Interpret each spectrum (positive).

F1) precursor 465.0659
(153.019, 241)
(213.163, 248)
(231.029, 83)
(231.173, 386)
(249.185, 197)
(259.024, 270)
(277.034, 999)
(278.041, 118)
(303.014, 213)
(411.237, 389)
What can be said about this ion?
Likely formula C20H16O13 ([M+H]+, ion C20H17O13+). Confidence 0.77. Observed at 157 s.
Peak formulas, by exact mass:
277.034 C13H9O7+
259.024 C13H7O6+
231.029 C12H7O5+
153.019 C7H5O4+

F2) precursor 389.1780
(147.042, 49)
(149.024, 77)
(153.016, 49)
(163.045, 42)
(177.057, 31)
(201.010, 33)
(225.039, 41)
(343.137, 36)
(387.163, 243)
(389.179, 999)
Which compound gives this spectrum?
Neutral losses: C2H6O to 343.137. Observed at 125 s.

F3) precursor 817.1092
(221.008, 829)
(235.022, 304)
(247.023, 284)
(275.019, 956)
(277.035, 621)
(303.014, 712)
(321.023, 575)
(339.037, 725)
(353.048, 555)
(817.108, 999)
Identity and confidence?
Likely formula C35H28O23 ([M+H]+, ion C35H29O23+). Confidence 0.71. Observed at 175 s.
Peak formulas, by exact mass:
817.108 precursor
339.037 C14H11O10+
321.023 C14H9O9+
277.035 C13H9O7+
275.019 C13H7O7+
247.023 C12H7O6+

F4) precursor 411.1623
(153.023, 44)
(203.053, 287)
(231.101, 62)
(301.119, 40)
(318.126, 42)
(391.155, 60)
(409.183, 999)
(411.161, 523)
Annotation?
Ion formula C18H28NaO9+; adduct and structure open. A better scan would help confirm this. Observed at 145 s.

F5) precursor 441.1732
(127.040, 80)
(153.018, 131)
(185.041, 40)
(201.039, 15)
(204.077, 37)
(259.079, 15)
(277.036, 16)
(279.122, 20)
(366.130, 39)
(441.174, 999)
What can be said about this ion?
Neutral losses: C6H10O5 to 279.122. Fragments with one fitting formula: 127.040 C6H7O3+. Observed at 148 s.

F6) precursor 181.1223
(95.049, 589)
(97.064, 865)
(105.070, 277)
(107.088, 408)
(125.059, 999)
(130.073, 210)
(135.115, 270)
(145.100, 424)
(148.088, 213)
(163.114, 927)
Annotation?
Ion formula probably C11H17O2+. This spectrum alone may not be enough to confirm it. Confidence 0.80. Observed at 169 s.
Peak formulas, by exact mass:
148.088 C10H12O+•
125.059 C7H9O2+ loss of C4H8
105.070 C8H9+ loss of C3H8O2
97.064 C6H9O+ loss of C5H8O
95.049 C6H7O+ loss of C5H10O
Chance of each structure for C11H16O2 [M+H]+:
3-methyl-1-(7-oxabicyclo[2.2.1]heptan-2-yl)but-2-en-1-one, CC(C)=CC(=O)C1CC2CCC1O2 (0.07)
2,2-dimethyl-5,6,7,8-tetrahydro-3H-chromen-4-one, CC1(C)CC(=O)C2=C(CCCC2)O1 (0.04)
none of these (0.89)

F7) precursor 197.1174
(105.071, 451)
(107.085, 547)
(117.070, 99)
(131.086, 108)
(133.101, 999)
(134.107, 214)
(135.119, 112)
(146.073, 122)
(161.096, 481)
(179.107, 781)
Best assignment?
Likely Loliolide, CC1(C)CC(O)CC2(C)OC(=O)C=C12 (C11H16O3, [M+H]+). Confidence 0.80. Observed at 185 s.
Peak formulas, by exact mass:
179.107 C11H15O2+ loss of H2O
161.096 C11H13O+ loss of 2 H2O
146.073 C10H10O+•
133.101 C10H13+ loss of CH2O2 + H2O
131.086 C10H11+ loss of CH6O3
117.070 C9H9+ loss of C2H8O3
107.085 C8H11+ loss of C3H6O3
105.071 C8H9+ loss of C3H8O3
Chance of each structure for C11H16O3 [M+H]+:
Loliolide, CC1(C)CC(O)CC2(C)OC(=O)C=C12 (0.80)
none of these (0.20)

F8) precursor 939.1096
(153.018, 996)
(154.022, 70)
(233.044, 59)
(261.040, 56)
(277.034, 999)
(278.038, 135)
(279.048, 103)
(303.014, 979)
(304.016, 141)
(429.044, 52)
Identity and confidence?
Likely formula C41H30O26 ([M+H]+, ion C41H31O26+). Confidence 0.96. Observed at 175 s.
Peak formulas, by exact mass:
429.044 C20H13O11+
277.034 C13H9O7+
261.040 C13H9O6+
233.044 C12H9O5+
153.018 C7H5O4+
Chance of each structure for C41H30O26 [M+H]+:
Tellimagrandin II, O=C(OC1OC2COC(=O)c3cc(O)c(O)c(O)c3-c3c(cc(O)c(O)c3O)C(=O)OC2C(OC(=O)c2cc(O)c(O)c(O)c2)C1OC(=O)c1cc(O)c(O)c(O)c1)c1cc(O)c(O)c(O)c1 (0.24)
O=C(OCC1OC(OC(=O)c2cc(O)c(O)c(O)c2)C2OC(=O)c3cc(O)c(O)c(O)c3-c3c(cc(O)c(O)c3O)C(=O)OC2C1OC(=O)c1cc(O)c(O)c(O)c1)c1cc(O)c(O)c(O)c1 (0.03)
none of these (0.73)

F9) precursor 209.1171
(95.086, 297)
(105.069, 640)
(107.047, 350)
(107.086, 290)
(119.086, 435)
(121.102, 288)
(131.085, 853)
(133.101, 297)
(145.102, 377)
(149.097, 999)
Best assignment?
Likely formula C12H16O3 ([M+H]+, ion C12H17O3+). A better scan would help confirm this. Confidence 0.78. Observed at 155 s.
Peak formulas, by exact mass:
149.097 C10H13O+ loss of C2H4O2
145.102 C11H13+ loss of CH2O2 + H2O
133.101 C10H13+ loss of C2H4O3
131.085 C10H11+ loss of C2H6O3
121.102 C9H13+ loss of C3H4O3
119.086 C9H11+ loss of C3H6O3
107.086 C8H11+
105.069 C8H9+
95.086 C7H11+

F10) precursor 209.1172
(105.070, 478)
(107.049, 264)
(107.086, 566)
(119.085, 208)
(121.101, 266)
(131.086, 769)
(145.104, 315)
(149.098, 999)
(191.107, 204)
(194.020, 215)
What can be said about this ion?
Likely formula C12H16O3 ([M+H]+, ion C12H17O3+). A better scan would help confirm this. Confidence 0.78. Observed at 156 s.
Peak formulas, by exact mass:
191.107 C12H15O2+ loss of H2O
131.086 C10H11+ loss of C2H6O3
121.101 C9H13+ loss of C3H4O3
119.085 C9H11+ loss of C3H6O3
107.086 C8H11+
107.049 C7H7O+
105.070 C8H9+

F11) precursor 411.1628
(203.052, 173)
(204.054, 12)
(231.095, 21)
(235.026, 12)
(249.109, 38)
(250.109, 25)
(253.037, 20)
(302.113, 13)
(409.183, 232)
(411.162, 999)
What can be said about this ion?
Likely formula C18H28O9 ([M+Na]+, ion C18H28NaO9+). Observed at 150 s.

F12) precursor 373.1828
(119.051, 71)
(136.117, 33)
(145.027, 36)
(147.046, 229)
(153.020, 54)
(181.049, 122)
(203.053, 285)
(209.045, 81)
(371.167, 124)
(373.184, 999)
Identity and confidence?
Ion formula probably C16H30NaO8+. Observed at 134 s.

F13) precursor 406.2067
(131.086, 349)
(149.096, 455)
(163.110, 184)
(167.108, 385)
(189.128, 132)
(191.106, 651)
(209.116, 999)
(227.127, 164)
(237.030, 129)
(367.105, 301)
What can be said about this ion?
Likely formula C18H28O9 ([M+NH4]+, ion C18H32NO9+). Another ion of the same compound would help confirm this. Confidence 0.72. Observed at 152 s.
Peak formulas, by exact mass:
227.127 C12H19O4+
191.106 C12H15O2+
189.128 C13H17O+
167.108 C10H15O2+
149.096 C10H13O+
131.086 C10H11+

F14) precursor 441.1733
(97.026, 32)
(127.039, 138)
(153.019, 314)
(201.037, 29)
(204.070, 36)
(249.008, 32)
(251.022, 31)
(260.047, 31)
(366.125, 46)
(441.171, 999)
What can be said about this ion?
Fragments with one fitting formula: 127.039 C6H7O3+. Observed at 134 s.

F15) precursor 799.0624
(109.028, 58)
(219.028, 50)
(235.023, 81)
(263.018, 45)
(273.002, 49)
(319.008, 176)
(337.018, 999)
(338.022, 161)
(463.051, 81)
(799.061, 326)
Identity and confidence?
Likely formula C34H22O23 ([M+H]+, ion C34H23O23+). Confidence 0.86. Observed at 185 s.
Peak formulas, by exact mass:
799.061 precursor
463.051 C20H15O13+
337.018 C14H9O10+
263.018 C12H7O7+
235.023 C11H7O6+
219.028 C11H7O5+
109.028 C6H5O2+

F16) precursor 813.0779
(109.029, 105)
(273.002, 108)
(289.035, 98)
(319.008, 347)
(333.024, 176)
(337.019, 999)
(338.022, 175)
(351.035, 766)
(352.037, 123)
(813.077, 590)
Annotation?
Ion formula probably C35H25O23+. Confidence 0.60. Observed at 197 s.
Peak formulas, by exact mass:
813.077 precursor
351.035 C15H11O10+
337.019 C14H9O10+
333.024 C15H9O9+
289.035 C14H9O7+
109.029 C6H5O2+

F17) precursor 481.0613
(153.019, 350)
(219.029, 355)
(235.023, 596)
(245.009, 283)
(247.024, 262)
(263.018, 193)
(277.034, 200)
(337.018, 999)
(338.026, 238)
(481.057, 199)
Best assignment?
Ion formula probably C20H17O14+. Confidence 0.59. Observed at 144 s.
Peak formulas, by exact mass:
481.057 precursor
338.026 C14H10O10+•
337.018 C14H9O10+
277.034 C13H9O7+
263.018 C12H7O7+
247.024 C12H7O6+
235.023 C11H7O6+
219.029 C11H7O5+
153.019 C7H5O4+

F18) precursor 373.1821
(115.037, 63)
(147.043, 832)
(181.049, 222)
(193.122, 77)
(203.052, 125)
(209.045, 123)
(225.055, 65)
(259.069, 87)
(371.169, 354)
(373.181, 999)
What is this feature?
No confident match or formula. Observed at 135 s.

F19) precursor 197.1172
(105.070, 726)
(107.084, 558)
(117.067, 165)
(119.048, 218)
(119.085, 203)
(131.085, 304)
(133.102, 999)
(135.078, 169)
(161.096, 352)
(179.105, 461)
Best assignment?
Likely Loliolide, CC1(C)CC(O)CC2(C)OC(=O)C=C12 (C11H16O3, [M+H]+). Confidence 0.83. Observed at 188 s.
Peak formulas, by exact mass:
161.096 C11H13O+ loss of 2 H2O
133.102 C10H13+ loss of CH2O2 + H2O
131.085 C10H11+ loss of CH6O3
119.085 C9H11+ loss of C2H6O3
105.070 C8H9+ loss of C3H8O3
Chance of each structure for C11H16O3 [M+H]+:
Loliolide, CC1(C)CC(O)CC2(C)OC(=O)C=C12 (0.83)
none of these (0.17)

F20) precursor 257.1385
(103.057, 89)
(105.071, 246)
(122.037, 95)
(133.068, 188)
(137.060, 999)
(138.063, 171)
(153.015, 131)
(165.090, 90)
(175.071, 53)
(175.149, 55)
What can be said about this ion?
Ion formula C13H21O5+; adduct and structure open. A better scan would help confirm this. Confidence 0.95. Observed at 140 s.
Peak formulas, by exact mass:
165.090 C10H13O2+ loss of C3H8O3
137.060 C8H9O2+

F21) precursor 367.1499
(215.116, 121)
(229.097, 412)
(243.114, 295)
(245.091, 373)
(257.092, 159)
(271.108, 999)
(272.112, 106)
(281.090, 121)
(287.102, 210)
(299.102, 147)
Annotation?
Likely formula C17H22N2O7 ([M+H]+, ion C17H23N2O7+). Confidence 0.80. Observed at 150 s.
Peak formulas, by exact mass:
299.102 C16H15N2O4+ loss of CH8O3
287.102 C15H15N2O4+ loss of C2H8O3
281.090 C13H15NO6+•
271.108 C15H15N2O3+ loss of C2H8O4
257.092 C14H13N2O3+
245.091 C10H15NO6+•
243.114 C14H15N2O2+
229.097 C13H13N2O2+

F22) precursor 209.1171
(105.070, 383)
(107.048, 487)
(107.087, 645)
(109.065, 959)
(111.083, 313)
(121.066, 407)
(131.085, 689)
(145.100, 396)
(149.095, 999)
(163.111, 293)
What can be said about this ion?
Likely formula C12H16O3 ([M+H]+, ion C12H17O3+). A better scan would help confirm this. Confidence 0.78. Observed at 166 s.
Peak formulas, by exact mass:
149.095 C10H13O+ loss of C2H4O2
121.066 C8H9O+ loss of C4H8O2
109.065 C7H9O+
107.087 C8H11+
105.070 C8H9+

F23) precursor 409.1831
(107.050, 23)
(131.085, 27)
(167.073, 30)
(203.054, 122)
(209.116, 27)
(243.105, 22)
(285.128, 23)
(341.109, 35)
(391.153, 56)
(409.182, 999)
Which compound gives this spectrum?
Ion formula probably C19H30NaO8+. A better scan would help confirm this. Observed at 145 s.

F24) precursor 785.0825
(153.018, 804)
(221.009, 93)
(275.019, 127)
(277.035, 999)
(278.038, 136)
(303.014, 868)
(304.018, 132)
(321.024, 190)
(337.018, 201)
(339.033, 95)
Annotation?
Likely formula C34H24O22 ([M+H]+, ion C34H25O22+). Class: Tannins. Confidence 0.75. Observed at 179 s.
Peak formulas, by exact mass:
337.018 C14H9O10+
321.024 C14H9O9+
277.035 C13H9O7+
275.019 C13H7O7+
153.018 C7H5O4+

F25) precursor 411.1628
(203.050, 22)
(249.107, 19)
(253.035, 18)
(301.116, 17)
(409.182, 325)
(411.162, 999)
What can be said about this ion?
Likely formula C18H28O9 ([M+Na]+, ion C18H28NaO9+). Observed at 153 s.

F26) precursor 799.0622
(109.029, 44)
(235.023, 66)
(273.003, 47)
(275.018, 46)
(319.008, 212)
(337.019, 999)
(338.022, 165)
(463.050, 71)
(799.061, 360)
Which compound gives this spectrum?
Likely formula C34H22O23 ([M+H]+, ion C34H23O23+). Confidence 0.86. Observed at 186 s.
Peak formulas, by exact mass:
799.061 precursor
463.050 C20H15O13+
337.019 C14H9O10+
275.018 C13H7O7+
235.023 C11H7O6+
109.029 C6H5O2+

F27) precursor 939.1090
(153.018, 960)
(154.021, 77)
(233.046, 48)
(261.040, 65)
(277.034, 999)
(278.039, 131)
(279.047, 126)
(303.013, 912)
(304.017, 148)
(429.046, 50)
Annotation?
Likely formula C41H30O26 ([M+H]+, ion C41H31O26+). Confidence 0.96. Observed at 174 s.
Peak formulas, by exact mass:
429.046 C20H13O11+
277.034 C13H9O7+
261.040 C13H9O6+
233.046 C12H9O5+
153.018 C7H5O4+
Chance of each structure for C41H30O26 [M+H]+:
Tellimagrandin II, O=C(OC1OC2COC(=O)c3cc(O)c(O)c(O)c3-c3c(cc(O)c(O)c3O)C(=O)OC2C(OC(=O)c2cc(O)c(O)c(O)c2)C1OC(=O)c1cc(O)c(O)c(O)c1)c1cc(O)c(O)c(O)c1 (0.24)
O=C(OCC1OC(OC(=O)c2cc(O)c(O)c(O)c2)C2OC(=O)c3cc(O)c(O)c(O)c3-c3c(cc(O)c(O)c3O)C(=O)OC2C1OC(=O)c1cc(O)c(O)c(O)c1)c1cc(O)c(O)c(O)c1 (0.03)
none of these (0.73)

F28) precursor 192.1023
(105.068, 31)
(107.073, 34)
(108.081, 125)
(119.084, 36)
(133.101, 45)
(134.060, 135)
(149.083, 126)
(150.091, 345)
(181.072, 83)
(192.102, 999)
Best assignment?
Ion formula C11H14NO2+; adduct and structure open. A better scan would help confirm this. Confidence 0.96. Observed at 141 s.
Peak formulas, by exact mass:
192.102 precursor
150.091 C9H12NO+ loss of C2H2O
149.083 C9H11NO+•
134.060 C8H8NO+ loss of C3H6O
133.101 C10H13+ loss of CHNO2
108.081 C7H10N+ loss of C4H4O2

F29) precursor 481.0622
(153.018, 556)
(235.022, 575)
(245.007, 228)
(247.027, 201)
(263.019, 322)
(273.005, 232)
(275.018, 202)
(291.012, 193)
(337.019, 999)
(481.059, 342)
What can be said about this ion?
Ion formula probably C20H17O14+. Confidence 0.59. Observed at 148 s.
Peak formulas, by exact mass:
481.059 precursor
337.019 C14H9O10+
275.018 C13H7O7+
263.019 C12H7O7+
153.018 C7H5O4+

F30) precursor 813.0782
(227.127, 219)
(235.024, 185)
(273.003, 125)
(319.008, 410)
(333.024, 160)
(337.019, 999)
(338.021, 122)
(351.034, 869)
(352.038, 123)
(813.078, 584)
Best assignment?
Ion formula probably C35H25O23+. Confidence 0.60. Observed at 193 s.
Peak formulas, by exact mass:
813.078 precursor
351.034 C15H11O10+
337.019 C14H9O10+
333.024 C15H9O9+
235.024 C11H7O6+

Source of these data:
Species: Acer (maple)
Mass spectrometer: maXis
This injection: method: C18 reversed phase LC, maXis Q-TOF, ESI positive; material: maple leaves; extract: dichloromethane-methanol (2:1)
Title: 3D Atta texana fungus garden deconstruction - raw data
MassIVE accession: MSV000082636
